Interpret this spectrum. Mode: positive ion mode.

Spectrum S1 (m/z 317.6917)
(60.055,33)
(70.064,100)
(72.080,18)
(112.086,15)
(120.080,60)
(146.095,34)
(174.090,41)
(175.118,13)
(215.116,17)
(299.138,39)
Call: By mass alone: 112.086 C5H10N3+, 72.080 C4H10N+, 70.064 C4H8N+. RT 6.8 min.

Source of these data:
Species: Homo sapiens
MS platform: Orbitrap Fusion Lumos
Preparation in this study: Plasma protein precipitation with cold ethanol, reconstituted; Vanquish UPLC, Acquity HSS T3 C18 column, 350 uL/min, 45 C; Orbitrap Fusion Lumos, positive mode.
This injection: group: suite 3 material C; material: plasma (NIST RM 8231 suite); extract: cold ethanol protein precipitation; method: C18 HSS T3, positive mode
Study: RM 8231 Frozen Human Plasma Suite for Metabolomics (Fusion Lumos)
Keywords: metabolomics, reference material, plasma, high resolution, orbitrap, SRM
